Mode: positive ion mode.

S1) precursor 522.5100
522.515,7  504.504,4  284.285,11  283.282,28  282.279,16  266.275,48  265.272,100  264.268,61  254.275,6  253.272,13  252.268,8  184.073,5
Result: Likely inorganic or metal-containing ion. This scan alone may not settle the call. Confidence 0.71. RT 56.6 min.

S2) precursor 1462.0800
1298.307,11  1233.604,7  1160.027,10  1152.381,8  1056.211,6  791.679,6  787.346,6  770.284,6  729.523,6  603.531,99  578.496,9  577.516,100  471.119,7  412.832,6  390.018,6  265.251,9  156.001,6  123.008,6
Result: Tentative composition C78H156N2NaO16P2+. This ion alone may not settle the call. Some main peaks are unassigned, so the spectrum may be mixed. RT 57.0 min.

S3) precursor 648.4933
648.486,18  364.261,13(C18H39NO4P+)  313.273,5(C19H37O3+)  285.242,100(C17H33O3+)  266.284,6(C18H36N+)  229.216,4(C14H29O2+)
Result: Tentatively the lipid PE O-30:1 (C35H70NO7P, [M+H]+). Confidence 0.62. RT 55.2 min.

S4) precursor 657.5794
657.576,15(C43H77O4+ precursor)  296.331,34  149.132,12(C11H17+)  137.132,11(C10H17+)  135.117,26(C10H15+)  133.101,13(C10H13+)  131.085,12(C10H11+)  123.117,25(C9H15+)  121.101,42(C9H13+)  119.085,12(C9H11+)  111.117,10(C8H15+)  109.101,59(C8H13+)  107.086,38(C8H11+)  105.070,17(C8H9+)  97.101,29(C7H13+)  95.086,100(C7H11+)  93.070,51(C7H9+)  91.054,20(C7H7+)
Result: Tentative composition C43H77O4+. Confidence 0.81. RT 55.2 min.

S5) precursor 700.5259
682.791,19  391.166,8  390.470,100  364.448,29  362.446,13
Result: Tentative composition C39H75NO7P+. RT 56.4 min.

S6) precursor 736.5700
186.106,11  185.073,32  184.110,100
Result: Tentative composition C43H78NO8+. This scan alone may not settle the call. Confidence 0.82. RT 55.9 min.

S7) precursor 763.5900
186.077,24  185.077,34  184.073,100(C5H15NO4P+)
Result: Tentative composition C41H84N2O8P+. Confidence 0.68. RT 56.7 min.

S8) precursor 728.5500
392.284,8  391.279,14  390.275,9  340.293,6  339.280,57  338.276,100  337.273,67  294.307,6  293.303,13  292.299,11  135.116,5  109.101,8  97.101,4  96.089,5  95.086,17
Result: Small ions: 109.101 C8H13+, 95.086 C7H11+. RT 56.8 min.

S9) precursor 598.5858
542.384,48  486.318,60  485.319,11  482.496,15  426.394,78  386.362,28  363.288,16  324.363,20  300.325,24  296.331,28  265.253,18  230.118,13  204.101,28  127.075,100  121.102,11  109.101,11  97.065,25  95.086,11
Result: Small ions: 121.102 C9H13+, 109.101 C8H13+, 95.086 C7H11+. RT 57.6 min.

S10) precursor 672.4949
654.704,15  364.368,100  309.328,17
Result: Composition C37H71NO7P+; not identified further. Class: Glycerophospholipids. This scan alone may not settle the call. Confidence 0.97. RT 54.9 min.

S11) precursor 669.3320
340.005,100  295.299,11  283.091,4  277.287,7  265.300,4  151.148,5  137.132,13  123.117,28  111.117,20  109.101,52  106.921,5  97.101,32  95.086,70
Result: Small ions: 137.132 C10H17+, 123.117 C9H15+, 111.117 C8H15+, 109.101 C8H13+, 97.101 C7H13+, 95.086 C7H11+. RT 57.1 min.

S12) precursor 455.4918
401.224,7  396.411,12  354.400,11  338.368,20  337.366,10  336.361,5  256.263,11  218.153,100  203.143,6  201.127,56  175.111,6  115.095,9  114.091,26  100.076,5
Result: Tentative formulas, best first: C29H63N2O+ (score 0.51, explains 53%). Top candidate: [M+H]+ of C29H62N2O. Under C29H63N2O+: main product ions: 256.263 C16H34NO+, 114.091 C6H12NO+, 100.076 C5H10NO+. RT 55.1 min.

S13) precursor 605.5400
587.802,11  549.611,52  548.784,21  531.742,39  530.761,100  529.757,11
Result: Tentative composition C39H71O4+. What was isolated is the M+2 isotope of that ion. RT 57.1 min.

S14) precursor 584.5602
566.543,18  565.573,20  548.538,17(C36H70NO2+)  528.369,20  472.304,15  318.300,19(C18H40NO3+)  300.289,78(C18H38NO2+)  297.335,12  296.331,16(C20H42N+)  284.294,31(C18H38NO+)  282.279,100(C18H36NO+)  270.279,11(C17H36NO+)  270.242,13(C16H32NO2+)  268.271,11  267.267,10(C18H35O+)  265.252,25(C18H33O+)  264.268,78(C18H34N+)  95.086,16(C7H11+)
Result: Likely the lipid Cer 36:0;O3 (C36H73NO4, [M+H]+). Confidence 0.71. RT 55.3 min.

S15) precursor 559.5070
559.502,13(C37H67O3+ precursor)  541.495,12(C37H65O2+)  279.268,100(C19H35O+)  149.132,19(C11H17+)  135.117,38(C10H15+)  133.101,10(C10H13+)  123.117,19(C9H15+)  121.101,60(C9H13+)  119.085,12(C9H11+)  111.117,13(C8H15+)  109.101,58(C8H13+)  107.086,37(C8H11+)  105.070,13(C8H9+)  97.101,38(C7H13+)  97.065,35(C6H9O+)  95.086,99(C7H11+)  93.070,49(C7H9+)  91.054,17(C7H7+)
Result: Tentative composition C37H67O3+. RT 56.6 min.

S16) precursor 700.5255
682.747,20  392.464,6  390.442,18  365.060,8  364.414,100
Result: Tentative composition C39H75NO7P+. Some main peaks are unassigned, so the spectrum may be mixed. RT 57.4 min.

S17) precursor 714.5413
390.276,14  376.261,4  339.289,33(C21H39O3+)  337.273,11(C21H37O3+)  325.273,100(C20H37O3+)  292.300,22(C20H38N+)  278.284,8(C19H36N+)  251.237,5(C17H31O+)  149.132,8(C11H17+)  135.117,17(C10H15+)  123.117,6(C9H15+)  121.101,16(C9H13+)  111.117,7(C8H15+)  109.101,13(C8H13+)  107.086,7(C8H11+)  97.101,14(C7H13+)  95.086,22(C7H11+)  93.070,6(C7H9+)
Result: Likely formula C40H76NO7P ([M+H]+, ion C40H77NO7P+). Class: Glycerophospholipids. Confidence 0.99. RT 57.4 min.

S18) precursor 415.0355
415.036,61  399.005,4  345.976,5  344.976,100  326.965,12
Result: Likely inorganic or metal-containing ion. Confidence 0.80. RT 56.2 min.

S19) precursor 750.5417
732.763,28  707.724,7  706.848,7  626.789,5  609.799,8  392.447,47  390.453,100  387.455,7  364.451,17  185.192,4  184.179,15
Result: Tentative composition C43H77NO7P+. Some main peaks are unassigned, so the spectrum may be mixed. RT 57.4 min.

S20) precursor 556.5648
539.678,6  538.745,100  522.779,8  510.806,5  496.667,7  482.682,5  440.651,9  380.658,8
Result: Tentative composition C35H74NO3+. This scan alone may not settle the call. Some main peaks are unassigned, so the spectrum may be mixed. RT 55.6 min.

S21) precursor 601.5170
601.517,100(C39H69O4+ precursor)  265.252,18(C18H33O+)  263.237,9(C18H31O+)  247.242,8(C18H31+)  163.148,10(C12H19+)  149.132,17(C11H17+)  147.117,8(C11H15+)  137.132,13(C10H17+)  135.117,26(C10H15+)  123.117,19(C9H15+)  121.101,29(C9H13+)  113.096,8(C7H13O+)  111.117,10(C8H15+)  109.101,43(C8H13+)  107.085,15(C8H11+)  97.101,26(C7H13+)  95.086,78(C7H11+)  93.070,14(C7H9+)
Result: Likely formula C39H70O5 ([M+H-H2O]+, ion C39H69O4+). Confidence 0.83. RT 55.1 min.

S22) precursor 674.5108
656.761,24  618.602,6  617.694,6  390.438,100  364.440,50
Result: Tentative composition C37H73NO7P+. RT 55.5 min.

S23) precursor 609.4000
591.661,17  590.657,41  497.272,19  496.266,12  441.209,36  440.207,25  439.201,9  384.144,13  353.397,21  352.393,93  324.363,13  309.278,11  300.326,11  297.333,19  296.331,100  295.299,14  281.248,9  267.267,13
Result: Not annotated. RT 55.1 min.

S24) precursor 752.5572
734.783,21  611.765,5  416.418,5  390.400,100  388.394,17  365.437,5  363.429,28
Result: Composition C43H79NO7P+; not identified further. This scan alone may not settle the call. Some main peaks are unassigned, so the spectrum may be mixed. RT 57.5 min.

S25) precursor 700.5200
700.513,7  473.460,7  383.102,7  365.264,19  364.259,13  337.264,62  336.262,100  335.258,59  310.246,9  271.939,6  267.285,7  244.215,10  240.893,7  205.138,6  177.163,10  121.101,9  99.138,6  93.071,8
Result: Small ions: 121.101 C9H13+, 93.071 C7H9+. RT 55.4 min.

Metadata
Species: Homo sapiens
Instrument: LTQ Orbitrap Velos
Method: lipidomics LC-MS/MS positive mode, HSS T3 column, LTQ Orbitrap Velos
Material: primary human airway epithelial cells
Treatment: mock infection
Time: 24 h
Title: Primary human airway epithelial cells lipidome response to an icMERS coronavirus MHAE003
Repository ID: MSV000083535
